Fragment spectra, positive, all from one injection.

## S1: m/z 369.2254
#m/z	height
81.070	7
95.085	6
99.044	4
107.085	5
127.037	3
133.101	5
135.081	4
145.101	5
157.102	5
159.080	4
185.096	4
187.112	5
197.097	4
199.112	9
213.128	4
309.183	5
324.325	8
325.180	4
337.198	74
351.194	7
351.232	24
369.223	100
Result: Low-mass fragments fit 157.102 C12H13+, 145.101 C11H13+, 135.081 C9H11O+, 133.101 C10H13+, 99.044 C5H7O2+, 95.085 C7H11+, 81.070 C6H9+. No confident formula. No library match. Eluted at 9.8 min.

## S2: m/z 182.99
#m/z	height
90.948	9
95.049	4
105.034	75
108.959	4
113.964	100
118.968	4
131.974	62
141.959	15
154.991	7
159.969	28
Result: Likely inorganic or metal-containing ion. (p = 0.80). Eluted at 9.6 min.

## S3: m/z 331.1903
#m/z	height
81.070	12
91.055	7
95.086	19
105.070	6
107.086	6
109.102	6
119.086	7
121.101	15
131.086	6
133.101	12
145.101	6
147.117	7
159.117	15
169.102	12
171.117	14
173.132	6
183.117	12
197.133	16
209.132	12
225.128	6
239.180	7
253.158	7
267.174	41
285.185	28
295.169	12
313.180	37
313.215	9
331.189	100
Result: Low-mass fragments fit 173.132 C13H17+, 171.117 C13H15+, 169.102 C13H13+, 159.117 C12H15+, 147.117 C11H15+, 145.101 C11H13+, 133.101 C10H13+, 131.086 C10H11+, 121.101 C9H13+, 119.086 C9H11+, 109.102 C8H13+, 107.086 C8H11+, 105.070 C8H9+, 95.086 C7H11+, 91.055 C7H7+, 81.070 C6H9+. No confident formula. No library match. Eluted at 9.7 min.

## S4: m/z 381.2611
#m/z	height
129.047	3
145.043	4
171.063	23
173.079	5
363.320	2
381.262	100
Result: No confident formula. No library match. Eluted at 9.7 min.

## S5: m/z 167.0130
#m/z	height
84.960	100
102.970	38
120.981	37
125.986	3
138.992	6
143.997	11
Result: Likely inorganic or metal-containing ion. (p = 0.80). Eluted at 9.5 min.

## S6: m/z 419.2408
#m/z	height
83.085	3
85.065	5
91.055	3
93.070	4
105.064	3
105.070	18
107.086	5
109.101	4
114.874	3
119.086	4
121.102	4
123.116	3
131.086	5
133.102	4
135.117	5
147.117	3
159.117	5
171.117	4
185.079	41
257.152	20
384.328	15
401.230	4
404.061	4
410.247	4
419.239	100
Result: Low-mass fragments fit 171.117 C13H15+, 159.117 C12H15+, 147.117 C11H15+, 135.117 C10H15+, 133.102 C10H13+, 131.086 C10H11+, 121.102 C9H13+, 119.086 C9H11+, 109.101 C8H13+, 107.086 C8H11+, 105.070 C8H9+, 93.070 C7H9+, 85.065 C5H9O+, 83.085 C6H11+. No confident formula. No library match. Eluted at 9.7 min.

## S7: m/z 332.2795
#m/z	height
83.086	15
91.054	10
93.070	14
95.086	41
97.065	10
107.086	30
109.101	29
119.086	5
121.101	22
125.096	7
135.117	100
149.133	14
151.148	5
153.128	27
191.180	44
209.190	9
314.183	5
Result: Low-mass fragments fit 125.096 C8H13O+, 121.101 C9H13+, 109.101 C8H13+, 107.086 C8H11+, 97.065 C6H9O+, 95.086 C7H11+, 93.070 C7H9+, 91.054 C7H7+, 83.086 C6H11+. No confident formula. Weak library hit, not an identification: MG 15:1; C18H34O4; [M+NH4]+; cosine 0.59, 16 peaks. Eluted at 9.6 min.

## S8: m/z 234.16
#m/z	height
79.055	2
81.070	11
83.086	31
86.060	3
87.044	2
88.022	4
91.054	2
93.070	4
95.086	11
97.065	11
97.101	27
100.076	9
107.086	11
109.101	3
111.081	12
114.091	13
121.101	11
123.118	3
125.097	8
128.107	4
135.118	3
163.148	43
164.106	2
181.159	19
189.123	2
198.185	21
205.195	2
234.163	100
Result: Low-mass fragments fit 163.148 C12H19+, 128.107 C7H14NO+, 125.097 C8H13O+, 121.101 C9H13+, 114.091 C6H12NO+, 111.081 C7H11O+, 109.101 C8H13+, 107.086 C8H11+, 100.076 C5H10NO+, 97.101 C7H13+, 97.065 C6H9O+, 95.086 C7H11+, 93.070 C7H9+, 86.060 C4H8NO+, 83.086 C6H11+, 81.070 C6H9+. No confident formula. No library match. Eluted at 9.8 min.

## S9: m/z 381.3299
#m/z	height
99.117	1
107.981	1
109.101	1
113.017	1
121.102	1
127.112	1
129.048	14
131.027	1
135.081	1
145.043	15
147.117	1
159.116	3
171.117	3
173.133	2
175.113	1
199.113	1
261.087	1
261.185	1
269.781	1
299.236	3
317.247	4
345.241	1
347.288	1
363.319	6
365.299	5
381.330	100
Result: Low-mass fragments fit 173.133 C13H17+, 171.117 C13H15+, 147.117 C11H15+, 121.102 C9H13+, 109.101 C8H13+. No confident formula. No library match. Eluted at 10.0 min.

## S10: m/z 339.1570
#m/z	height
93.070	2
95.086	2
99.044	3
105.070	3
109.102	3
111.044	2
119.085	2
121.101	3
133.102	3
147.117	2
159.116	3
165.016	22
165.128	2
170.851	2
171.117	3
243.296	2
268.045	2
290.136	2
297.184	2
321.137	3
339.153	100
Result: Low-mass fragments fit 171.117 C13H15+, 165.128 C11H17O+, 147.117 C11H15+, 133.102 C10H13+, 119.085 C9H11+, 109.102 C8H13+, 105.070 C8H9+, 99.044 C5H7O2+, 95.086 C7H11+, 93.070 C7H9+. No confident formula. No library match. Eluted at 9.5 min.

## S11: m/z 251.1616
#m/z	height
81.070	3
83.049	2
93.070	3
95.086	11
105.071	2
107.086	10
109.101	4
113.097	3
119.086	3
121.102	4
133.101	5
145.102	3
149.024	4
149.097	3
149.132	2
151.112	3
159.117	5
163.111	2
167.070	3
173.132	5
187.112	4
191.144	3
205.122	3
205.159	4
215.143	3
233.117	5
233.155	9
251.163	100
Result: Low-mass fragments fit 113.097 C7H13O+, 109.101 C8H13+, 95.086 C7H11+, 83.049 C5H7O+, 81.070 C6H9+. No confident formula. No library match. Eluted at 9.6 min.

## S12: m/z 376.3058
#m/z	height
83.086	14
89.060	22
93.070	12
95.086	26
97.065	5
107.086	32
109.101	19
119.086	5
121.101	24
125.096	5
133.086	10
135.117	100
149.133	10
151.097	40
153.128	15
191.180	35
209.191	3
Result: Low-mass fragments fit 153.128 C10H17O+, 151.097 C6H15O4+, 149.133 C11H17+, 135.117 C10H15+, 133.086 C6H13O3+, 125.096 C8H13O+, 121.101 C9H13+, 119.086 C9H11+, 109.101 C8H13+, 107.086 C8H11+, 97.065 C6H9O+, 95.086 C7H11+, 93.070 C7H9+, 89.060 C4H9O2+, 83.086 C6H11+. No confident formula. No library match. Eluted at 9.7 min.

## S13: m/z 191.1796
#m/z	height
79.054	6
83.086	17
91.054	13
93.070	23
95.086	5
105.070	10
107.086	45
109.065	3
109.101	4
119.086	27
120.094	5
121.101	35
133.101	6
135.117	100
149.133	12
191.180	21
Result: Low-mass fragments fit 149.133 C11H17+, 135.117 C10H15+, 133.101 C10H13+, 121.101 C9H13+, 119.086 C9H11+, 107.086 C8H11+, 105.070 C8H9+, 95.086 C7H11+, 93.070 C7H9+, 91.054 C7H7+, 83.086 C6H11+, 79.054 C6H7+. No confident formula. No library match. Eluted at 9.6 min.

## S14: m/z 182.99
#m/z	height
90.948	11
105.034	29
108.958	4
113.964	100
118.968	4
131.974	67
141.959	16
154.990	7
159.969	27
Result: Likely inorganic or metal-containing ion. (p = 0.80). Eluted at 10.0 min.

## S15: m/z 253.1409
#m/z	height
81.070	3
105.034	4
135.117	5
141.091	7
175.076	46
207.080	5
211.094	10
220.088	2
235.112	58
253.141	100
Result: Low-mass fragments fit 141.091 C8H13O2+. No confident formula. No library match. Eluted at 9.8 min.

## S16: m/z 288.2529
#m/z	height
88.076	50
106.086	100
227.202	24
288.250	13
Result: Low-mass fragments fit 106.086 C4H12NO2+, 88.076 C4H10NO+. No confident formula. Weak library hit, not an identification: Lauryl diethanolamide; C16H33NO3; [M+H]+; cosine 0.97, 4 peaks. Eluted at 9.7 min.

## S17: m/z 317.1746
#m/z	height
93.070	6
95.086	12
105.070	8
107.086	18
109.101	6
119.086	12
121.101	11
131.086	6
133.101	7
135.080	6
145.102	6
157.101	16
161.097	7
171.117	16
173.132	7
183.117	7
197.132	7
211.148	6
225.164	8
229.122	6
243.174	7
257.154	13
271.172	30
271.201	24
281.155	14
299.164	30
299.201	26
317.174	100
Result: Low-mass fragments fit 173.132 C13H17+, 171.117 C13H15+, 157.101 C12H13+, 145.102 C11H13+, 135.080 C9H11O+, 133.101 C10H13+, 131.086 C10H11+, 121.101 C9H13+, 119.086 C9H11+, 109.101 C8H13+, 107.086 C8H11+, 105.070 C8H9+, 95.086 C7H11+, 93.070 C7H9+. No confident formula. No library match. Eluted at 9.5 min.

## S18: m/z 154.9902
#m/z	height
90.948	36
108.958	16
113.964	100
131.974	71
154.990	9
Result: Likely inorganic or metal-containing ion. (p = 0.80). Eluted at 9.8 min.

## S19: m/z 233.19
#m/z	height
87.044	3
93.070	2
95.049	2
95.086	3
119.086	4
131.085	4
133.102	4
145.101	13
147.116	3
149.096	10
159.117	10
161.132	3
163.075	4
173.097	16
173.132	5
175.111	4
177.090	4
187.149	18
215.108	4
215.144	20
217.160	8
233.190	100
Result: Low-mass fragments fit 159.117 C12H15+, 149.096 C10H13O+, 145.101 C11H13+, 133.102 C10H13+, 131.085 C10H11+, 119.086 C9H11+, 95.086 C7H11+, 95.049 C6H7O+, 93.070 C7H9+. No confident formula. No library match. Eluted at 9.9 min.

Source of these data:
Source given for the study: environmental samples
Acquired on: Q Exactive
Preparation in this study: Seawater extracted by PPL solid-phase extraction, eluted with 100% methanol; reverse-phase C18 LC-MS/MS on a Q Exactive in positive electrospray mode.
Run details: extract: PPL solid-phase extraction, methanol elution; latitude and longitude as deposited: 34.85 N, 121.46 W; method: C18 reverse phase, positive ESI, Q Exactive; material: seawater dissolved organic matter
Dataset: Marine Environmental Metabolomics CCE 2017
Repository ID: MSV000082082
